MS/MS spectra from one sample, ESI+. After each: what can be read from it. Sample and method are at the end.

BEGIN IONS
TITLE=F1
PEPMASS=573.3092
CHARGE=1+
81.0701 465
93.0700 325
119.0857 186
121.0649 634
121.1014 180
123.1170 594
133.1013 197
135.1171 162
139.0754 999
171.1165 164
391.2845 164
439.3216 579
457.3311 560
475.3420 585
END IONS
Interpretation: Small ions: 139.0754 C8H11O2+, 123.1170 C9H15+, 121.0649 C8H9O+. RT 553 s.

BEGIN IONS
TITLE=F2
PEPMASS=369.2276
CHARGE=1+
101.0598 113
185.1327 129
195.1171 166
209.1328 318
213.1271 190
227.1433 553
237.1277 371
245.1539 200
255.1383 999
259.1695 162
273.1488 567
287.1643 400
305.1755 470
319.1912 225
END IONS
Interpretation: C20H33O6+; most likely C20H32O6 as [M+H]+. No structure assigned. RT 535 s.

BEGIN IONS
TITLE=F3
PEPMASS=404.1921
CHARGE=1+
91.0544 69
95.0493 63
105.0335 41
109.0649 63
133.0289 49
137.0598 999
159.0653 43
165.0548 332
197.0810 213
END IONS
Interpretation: Main product ions: 197.0810 C10H13O4+, 165.0548 C9H9O3+, 137.0598 C8H9O2+, 109.0649 C7H9O+, 95.0493 C6H7O+, 91.0544 C7H7+. Tentative composition C18H30NO9+. RT 529 s.

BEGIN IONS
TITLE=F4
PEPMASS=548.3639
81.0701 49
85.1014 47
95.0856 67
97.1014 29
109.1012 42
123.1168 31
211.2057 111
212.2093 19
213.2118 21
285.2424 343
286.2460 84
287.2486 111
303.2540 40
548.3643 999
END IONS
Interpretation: Tentative composition C24H54NO12+. This spectrum alone may not be enough to confirm it. RT 580 s.

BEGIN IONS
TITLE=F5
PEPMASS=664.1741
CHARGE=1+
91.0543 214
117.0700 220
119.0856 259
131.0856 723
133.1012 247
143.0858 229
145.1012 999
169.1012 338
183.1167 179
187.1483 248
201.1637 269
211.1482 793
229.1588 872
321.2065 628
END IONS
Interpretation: Small ions: 169.1012 C13H13+, 145.1012 C11H13+, 131.0856 C10H11+. RT 585 s.

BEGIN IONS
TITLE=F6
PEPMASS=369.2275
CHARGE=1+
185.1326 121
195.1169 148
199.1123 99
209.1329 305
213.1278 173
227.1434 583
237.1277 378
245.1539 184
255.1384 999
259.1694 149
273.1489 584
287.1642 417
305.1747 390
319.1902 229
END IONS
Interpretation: C20H33O6+; most likely C20H32O6 as [M+H]+. No structure assigned. RT 556 s.

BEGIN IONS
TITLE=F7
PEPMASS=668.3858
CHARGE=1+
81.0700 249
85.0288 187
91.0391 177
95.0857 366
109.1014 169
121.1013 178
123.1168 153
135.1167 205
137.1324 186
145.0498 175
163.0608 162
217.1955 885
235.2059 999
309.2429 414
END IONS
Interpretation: Fragments: 235.2059 C16H27O+, 217.1955 C16H25+. Tentative composition C31H58NO14+. RT 569 s.

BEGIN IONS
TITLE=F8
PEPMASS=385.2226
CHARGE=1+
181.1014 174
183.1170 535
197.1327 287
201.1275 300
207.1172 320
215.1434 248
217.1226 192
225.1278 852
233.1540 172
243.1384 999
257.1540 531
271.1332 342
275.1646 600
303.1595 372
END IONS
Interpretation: Probably not a sample metabolite as such: calcium adduct ion, CaC14H37N2O7+. RT 558 s.

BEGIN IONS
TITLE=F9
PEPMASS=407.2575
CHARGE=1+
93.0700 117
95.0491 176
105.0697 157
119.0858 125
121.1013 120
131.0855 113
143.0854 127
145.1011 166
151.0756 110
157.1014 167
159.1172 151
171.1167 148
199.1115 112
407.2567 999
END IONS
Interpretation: Tentative composition C27H35O3+. RT 518 s.

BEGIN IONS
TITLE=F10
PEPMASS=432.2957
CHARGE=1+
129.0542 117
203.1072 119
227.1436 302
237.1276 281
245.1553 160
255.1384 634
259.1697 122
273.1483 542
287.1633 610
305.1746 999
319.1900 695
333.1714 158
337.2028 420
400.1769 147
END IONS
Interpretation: Small ions: 129.0542 C6H9O3+. RT 552 s.

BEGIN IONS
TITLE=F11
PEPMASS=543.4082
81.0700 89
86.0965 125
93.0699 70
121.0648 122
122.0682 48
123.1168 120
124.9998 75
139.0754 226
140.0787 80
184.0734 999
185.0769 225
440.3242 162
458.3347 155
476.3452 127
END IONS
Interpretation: Small ions: 139.0754 C8H11O2+, 121.0648 C8H9O+, 86.0965 C5H12N+. RT 584 s.

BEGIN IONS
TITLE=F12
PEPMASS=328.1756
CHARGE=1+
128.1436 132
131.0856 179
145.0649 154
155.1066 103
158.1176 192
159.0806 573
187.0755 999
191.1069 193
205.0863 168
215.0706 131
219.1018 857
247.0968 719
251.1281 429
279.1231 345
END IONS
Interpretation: C16H26NO6+; most likely C16H22O6 as [M+NH4]+. No structure assigned. RT 539 s.

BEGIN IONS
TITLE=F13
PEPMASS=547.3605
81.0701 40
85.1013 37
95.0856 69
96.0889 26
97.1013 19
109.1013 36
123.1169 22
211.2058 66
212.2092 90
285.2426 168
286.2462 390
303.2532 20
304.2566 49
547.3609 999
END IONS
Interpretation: Ion formula C30H52NaO7+; adduct and structure open. This ion alone may not settle the call. RT 579 s.

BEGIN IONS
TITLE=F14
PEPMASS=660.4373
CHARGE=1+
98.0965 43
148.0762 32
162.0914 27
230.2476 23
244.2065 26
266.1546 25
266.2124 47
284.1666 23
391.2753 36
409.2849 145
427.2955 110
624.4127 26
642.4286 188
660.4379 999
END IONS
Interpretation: Tentative composition C40H58N3O5+. RT 531 s.

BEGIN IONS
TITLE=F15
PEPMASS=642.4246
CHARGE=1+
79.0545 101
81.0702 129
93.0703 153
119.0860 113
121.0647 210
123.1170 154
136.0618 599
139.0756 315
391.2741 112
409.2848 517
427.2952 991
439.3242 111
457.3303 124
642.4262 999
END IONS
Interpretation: Small ions: 139.0756 C8H11O2+, 136.0618 C5H6N5+, 121.0647 C8H9O+. Possible markers: 136.0618 (protonated adenine). RT 574 s.

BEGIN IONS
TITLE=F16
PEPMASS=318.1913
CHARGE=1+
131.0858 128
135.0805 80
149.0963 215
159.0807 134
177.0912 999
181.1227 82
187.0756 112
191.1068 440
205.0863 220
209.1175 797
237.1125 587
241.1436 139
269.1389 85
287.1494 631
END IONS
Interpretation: Mass differences fit CH5N to 287.1494. C15H28NO6+; most likely C15H24O6 as [M+NH4]+. No structure assigned. Likely class: Fatty Acyls. RT 531 s.

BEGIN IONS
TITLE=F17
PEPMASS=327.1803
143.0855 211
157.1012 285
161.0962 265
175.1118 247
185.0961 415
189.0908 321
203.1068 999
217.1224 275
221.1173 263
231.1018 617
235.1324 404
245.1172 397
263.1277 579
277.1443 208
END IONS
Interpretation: C17H27O6+; most likely C17H26O6 as [M+H]+. No structure assigned. RT 581 s.

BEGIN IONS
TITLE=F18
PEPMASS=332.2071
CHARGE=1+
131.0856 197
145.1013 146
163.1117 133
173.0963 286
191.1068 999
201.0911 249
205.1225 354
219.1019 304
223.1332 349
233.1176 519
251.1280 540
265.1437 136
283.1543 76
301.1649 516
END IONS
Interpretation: Mass differences fit CH5N to 301.1649. Assigned ions: 251.1280 C14H19O4+, 233.1176 C14H17O3+. C16H30NO6+; most likely C16H26O6 as [M+NH4]+. No structure assigned. RT 565 s.

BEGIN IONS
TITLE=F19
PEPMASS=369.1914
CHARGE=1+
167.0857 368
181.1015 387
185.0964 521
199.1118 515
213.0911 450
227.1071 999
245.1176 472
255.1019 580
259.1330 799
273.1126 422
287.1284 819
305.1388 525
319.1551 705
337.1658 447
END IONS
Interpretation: Mass differences fit CH4O to 337.1658. Ion formula C19H29O7+; adduct and structure open. RT 568 s.

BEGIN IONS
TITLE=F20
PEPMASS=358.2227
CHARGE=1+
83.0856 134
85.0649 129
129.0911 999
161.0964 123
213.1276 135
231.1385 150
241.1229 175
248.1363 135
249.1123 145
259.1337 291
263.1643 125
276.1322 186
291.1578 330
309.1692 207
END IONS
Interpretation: Assigned ions: 309.1692 C17H25O5+, 259.1337 C16H19O3+, 241.1229 C16H17O2+, 129.0911 C7H13O2+. Tentative composition C18H32NO6+. RT 547 s.

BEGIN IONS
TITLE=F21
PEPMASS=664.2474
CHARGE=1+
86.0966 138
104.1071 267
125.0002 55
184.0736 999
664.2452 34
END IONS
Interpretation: Small ions: 104.1071 C5H14NO+, 86.0966 C5H12N+. Possible markers: 104.1071 (choline). Tentative formulas, best first: C32H39N3NaO11+ (89% of fragment height). RT 570 s.

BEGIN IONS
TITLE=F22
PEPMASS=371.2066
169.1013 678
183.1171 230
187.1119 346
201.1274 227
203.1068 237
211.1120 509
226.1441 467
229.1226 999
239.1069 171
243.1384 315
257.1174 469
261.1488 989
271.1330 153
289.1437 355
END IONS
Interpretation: C19H31O7+; most likely C19H30O7 as [M+H]+. No structure assigned. RT 521 s.

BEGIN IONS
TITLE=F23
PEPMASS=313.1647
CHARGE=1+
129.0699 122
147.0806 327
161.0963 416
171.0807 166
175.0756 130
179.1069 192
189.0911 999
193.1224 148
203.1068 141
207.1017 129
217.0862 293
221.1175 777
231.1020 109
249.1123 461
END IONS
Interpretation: Main product ions: 249.1123 C14H17O4+, 221.1175 C13H17O3+, 161.0963 C11H13O+, 147.0806 C10H11O+. C16H25O6+; most likely C16H24O6 as [M+H]+. No structure assigned. RT 553 s.

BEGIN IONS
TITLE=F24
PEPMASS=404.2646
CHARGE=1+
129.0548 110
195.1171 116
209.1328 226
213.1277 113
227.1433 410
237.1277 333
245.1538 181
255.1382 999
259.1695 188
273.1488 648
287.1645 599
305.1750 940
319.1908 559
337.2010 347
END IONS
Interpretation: C20H38NO7+; most likely C20H34O7 as [M+NH4]+. No structure assigned. RT 538 s.

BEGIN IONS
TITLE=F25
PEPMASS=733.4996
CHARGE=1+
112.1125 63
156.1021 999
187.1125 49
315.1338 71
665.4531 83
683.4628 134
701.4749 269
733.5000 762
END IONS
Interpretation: Mass differences fit CH4O to 701.4749. Small ions: 156.1021 C8H14NO2+, 112.1125 C7H14N+. RT 552 s.

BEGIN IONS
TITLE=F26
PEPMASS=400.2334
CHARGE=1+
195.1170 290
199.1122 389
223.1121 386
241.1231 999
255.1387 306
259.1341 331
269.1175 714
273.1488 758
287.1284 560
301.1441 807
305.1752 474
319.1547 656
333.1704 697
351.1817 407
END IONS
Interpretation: C20H34NO7+; most likely C20H30O7 as [M+NH4]+. No structure assigned. RT 544 s.

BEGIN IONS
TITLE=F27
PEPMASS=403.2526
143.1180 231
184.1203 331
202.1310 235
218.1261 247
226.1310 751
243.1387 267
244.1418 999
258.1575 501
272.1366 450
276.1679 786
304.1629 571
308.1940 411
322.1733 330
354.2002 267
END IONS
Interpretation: Tentative composition C20H36NO7+. What was isolated is the M+1 isotope of that ion. RT 559 s.

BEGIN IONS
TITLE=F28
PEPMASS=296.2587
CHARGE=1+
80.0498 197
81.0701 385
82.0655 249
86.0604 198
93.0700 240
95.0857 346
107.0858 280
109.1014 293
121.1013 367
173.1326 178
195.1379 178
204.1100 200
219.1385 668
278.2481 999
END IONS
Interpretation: Mass differences fit H2O to 278.2481. A weak lead: SPB 18:3;O2, C18H33NO2, [M+H]+. RT 575 s.

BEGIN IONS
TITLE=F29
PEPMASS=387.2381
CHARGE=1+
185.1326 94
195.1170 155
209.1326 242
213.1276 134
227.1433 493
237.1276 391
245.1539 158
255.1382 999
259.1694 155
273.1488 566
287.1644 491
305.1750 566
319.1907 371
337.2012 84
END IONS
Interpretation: Probably not a sample metabolite as such: calcium adduct ion, CaC15H38N3O4Na+. RT 555 s.

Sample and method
Source given for the study: environmental samples
MS platform: Q Exactive
Study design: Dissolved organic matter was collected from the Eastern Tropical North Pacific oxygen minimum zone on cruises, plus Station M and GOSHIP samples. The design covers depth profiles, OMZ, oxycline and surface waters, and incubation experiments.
Extract: solid phase extraction (PPL), methanol
Material: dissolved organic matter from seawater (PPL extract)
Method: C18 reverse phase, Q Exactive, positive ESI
Title: Lab ETNP 2017 and 2018
Accession: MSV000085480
